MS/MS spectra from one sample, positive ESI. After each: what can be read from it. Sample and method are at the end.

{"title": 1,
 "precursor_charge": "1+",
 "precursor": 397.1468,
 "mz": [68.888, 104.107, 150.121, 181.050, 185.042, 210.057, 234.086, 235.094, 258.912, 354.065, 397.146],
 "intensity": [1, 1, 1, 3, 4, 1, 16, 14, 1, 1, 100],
 "label": ["", "", "", "C9H9O4+", "C6H10NaO5+", "", "C11H15NaO4+•", "C11H16NaO4+", "", "", "C17H26NaO9+ (precursor)"]}
-> Tentatively Dihydrosyringin, COc1cc(CCCO)cc(OC)c1OC1OC(CO)C(O)C(O)C1O or a related isomer (C17H26O9, [M+Na]+). Class: Organooxygen compounds. Estimated probability 0.52. RT 2.1 min.
Ranked candidates for C17H26O9 [M+Na]+: 52% Dihydrosyringin, COc1cc(CCCO)cc(OC)c1OC1OC(CO)C(O)C(O)C1O | 48% something else

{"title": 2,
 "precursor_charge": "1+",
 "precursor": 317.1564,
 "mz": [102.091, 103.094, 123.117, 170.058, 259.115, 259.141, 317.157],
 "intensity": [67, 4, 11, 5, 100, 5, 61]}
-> Small ions: 123.117 C9H15+, 102.091 C5H12NO+. No confident formula. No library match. RT 2.0 min.

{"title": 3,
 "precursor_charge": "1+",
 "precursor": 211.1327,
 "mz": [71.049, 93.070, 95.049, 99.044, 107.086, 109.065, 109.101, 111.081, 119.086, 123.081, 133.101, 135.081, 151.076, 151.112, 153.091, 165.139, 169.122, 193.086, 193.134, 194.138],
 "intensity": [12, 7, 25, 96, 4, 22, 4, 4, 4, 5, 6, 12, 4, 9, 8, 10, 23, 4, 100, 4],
 "label": ["C4H7O+", "C7H9+", "C6H7O+", "C5H7O2+", "C8H11+", "C7H9O+", "", "C7H11O+", "", "C8H11O+", "C10H13+", "C9H11O+", "", "C10H15O+", "C9H13O2+", "", "C10H17O2+", "", "", ""]}
-> Likely formula C12H18O3 ([M+H]+, ion C12H19O3+). Estimated probability 0.85. RT 2.0 min.

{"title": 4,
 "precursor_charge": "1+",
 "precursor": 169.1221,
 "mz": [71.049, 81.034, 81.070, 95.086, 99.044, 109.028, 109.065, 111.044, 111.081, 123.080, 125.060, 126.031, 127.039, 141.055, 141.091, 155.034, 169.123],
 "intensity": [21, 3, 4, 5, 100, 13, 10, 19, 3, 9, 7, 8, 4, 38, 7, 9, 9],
 "label": ["C4H7O+", "", "", "C7H11+", "C5H7O2+", "", "C7H9O+", "C6H7O2+", "", "C8H11O+", "C7H9O2+", "", "", "", "C8H13O2+", "", "C10H17O2+ (precursor)"]}
-> Likely formula C10H16O2 ([M+H]+, ion C10H17O2+). Estimated probability 0.86. RT 2.0 min.

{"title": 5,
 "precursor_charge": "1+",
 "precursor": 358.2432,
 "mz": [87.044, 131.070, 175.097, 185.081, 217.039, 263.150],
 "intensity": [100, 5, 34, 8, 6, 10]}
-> Small ions: 131.070 C6H11O3+, 87.044 C4H7O2+. No confident formula. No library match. RT 2.0 min.

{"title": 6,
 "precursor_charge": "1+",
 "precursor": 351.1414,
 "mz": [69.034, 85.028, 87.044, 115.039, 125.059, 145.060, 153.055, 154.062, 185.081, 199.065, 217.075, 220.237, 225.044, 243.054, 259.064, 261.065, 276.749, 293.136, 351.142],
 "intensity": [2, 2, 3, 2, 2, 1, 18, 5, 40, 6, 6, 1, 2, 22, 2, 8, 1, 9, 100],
 "label": ["C4H5O+", "C4H5O2+", "C4H7O2+", "C5H7O3+", "C7H9O2+", "", "C8H9O3+", "C8H10O3+•", "C9H13O4+", "", "", "", "", "", "", "", "", "C14H22NaO5+", "C16H24NaO7+ (precursor)"]}
-> Tentatively CC(O)CCc1ccc(OC2OC(CO)C(O)C(O)C2O)cc1 or a related isomer (C16H24O7, [M+Na]+). Another ion of the same compound would help confirm this. Estimated probability 0.63. RT 2.1 min.

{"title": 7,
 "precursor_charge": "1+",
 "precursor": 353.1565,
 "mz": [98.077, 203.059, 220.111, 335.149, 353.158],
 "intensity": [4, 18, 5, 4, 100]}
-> Ion formula probably C16H26NaO7+. This scan alone may not settle the call. RT 2.0 min.

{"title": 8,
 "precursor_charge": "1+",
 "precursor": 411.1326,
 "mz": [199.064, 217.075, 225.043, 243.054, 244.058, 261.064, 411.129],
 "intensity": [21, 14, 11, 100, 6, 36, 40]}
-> Reads as metal adduct ion. Estimated probability 0.69. RT 2.1 min.

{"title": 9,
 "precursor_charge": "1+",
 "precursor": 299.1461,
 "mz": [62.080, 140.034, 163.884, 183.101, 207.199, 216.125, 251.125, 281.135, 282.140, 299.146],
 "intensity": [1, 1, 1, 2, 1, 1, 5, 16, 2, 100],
 "label": ["", "", "", "C10H15O3+", "", "", "C12H20NaO4+", "C13H22NaO5+", "", "C13H24NaO6+ (precursor)"]}
-> Ion formula probably C13H24NaO6+. Estimated probability 0.51. RT 2.0 min.

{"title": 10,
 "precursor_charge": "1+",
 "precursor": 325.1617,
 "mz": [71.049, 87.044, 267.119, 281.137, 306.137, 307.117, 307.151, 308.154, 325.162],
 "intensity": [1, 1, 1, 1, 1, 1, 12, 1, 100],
 "label": ["C4H7O+", "C4H7O2+", "", "C13H22NaO5+", "", "", "C15H24NaO5+", "", "C15H26NaO6+ (precursor)"]}
-> Likely formula C15H26O6 ([M+Na]+, ion C15H26NaO6+). Estimated probability 0.84. RT 2.0 min.

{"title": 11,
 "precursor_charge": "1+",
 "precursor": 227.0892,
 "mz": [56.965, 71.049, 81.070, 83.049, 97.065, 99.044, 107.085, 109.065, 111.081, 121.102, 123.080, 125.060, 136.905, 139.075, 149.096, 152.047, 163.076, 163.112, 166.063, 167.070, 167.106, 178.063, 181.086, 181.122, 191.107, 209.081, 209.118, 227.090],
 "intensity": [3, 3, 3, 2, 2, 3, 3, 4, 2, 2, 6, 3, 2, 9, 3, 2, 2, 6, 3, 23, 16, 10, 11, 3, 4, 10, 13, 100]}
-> Small ions: 111.081 C7H11O+, 99.044 C5H7O2+, 97.065 C6H9O+, 83.049 C5H7O+, 81.070 C6H9+, 71.049 C4H7O+. No confident formula. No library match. RT 2.1 min.

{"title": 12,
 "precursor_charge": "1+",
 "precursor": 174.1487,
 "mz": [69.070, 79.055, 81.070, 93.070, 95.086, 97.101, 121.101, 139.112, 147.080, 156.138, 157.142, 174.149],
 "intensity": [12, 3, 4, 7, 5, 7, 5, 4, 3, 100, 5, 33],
 "label": ["C5H9+", "", "C6H9+", "C7H9+", "C7H11+", "C7H13+", "C9H13+", "C9H15O+", "", "C9H18NO+", "", "C9H20NO2+ (precursor)"]}
-> Tentatively 9-aminononanoic acid, NCCCCCCCCC(=O)O (C9H19NO2, [M+H]+). Estimated probability 0.67. RT 1.9 min.
Ranked candidates for C9H19NO2 [M+H]+: 67% 9-aminononanoic acid, NCCCCCCCCC(=O)O | 33% something else

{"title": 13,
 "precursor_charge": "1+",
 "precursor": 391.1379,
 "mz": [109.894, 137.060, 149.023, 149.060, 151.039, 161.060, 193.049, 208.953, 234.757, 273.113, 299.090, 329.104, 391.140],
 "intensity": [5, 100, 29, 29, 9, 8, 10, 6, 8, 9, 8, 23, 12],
 "label": ["", "C8H9O2+", "C8H5O3+", "C9H9O2+", "C8H7O3+", "C10H9O2+", "C10H9O4+", "", "", "C16H17O4+", "", "", "C20H23O8+ (precursor)"]}
-> Ion formula probably C20H23O8+. Estimated probability 0.83. RT 2.0 min.

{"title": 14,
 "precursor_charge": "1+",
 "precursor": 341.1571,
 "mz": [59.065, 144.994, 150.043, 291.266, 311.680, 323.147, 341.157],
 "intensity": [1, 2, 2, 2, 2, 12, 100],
 "label": ["", "", "", "", "", "C15H24NaO6+", "C15H26NaO7+ (precursor)"]}
-> Ion formula probably C15H26NaO7+. Another ion of the same compound would help confirm this. Estimated probability 0.69. RT 2.0 min.

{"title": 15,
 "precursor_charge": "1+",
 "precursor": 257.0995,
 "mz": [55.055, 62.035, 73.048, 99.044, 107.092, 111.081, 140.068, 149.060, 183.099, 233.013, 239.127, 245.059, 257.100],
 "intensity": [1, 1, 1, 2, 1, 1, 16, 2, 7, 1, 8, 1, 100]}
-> The ion is C10H18NaO6+. Another ion of the same compound would help confirm this. RT 2.1 min.

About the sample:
Acquired on: Q Exactive
Method: C18 RP-UHPLC Q Exactive positive
Run type: blank
Project: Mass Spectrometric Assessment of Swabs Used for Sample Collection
Tags: Swab, metabolomics, GNPS, feces
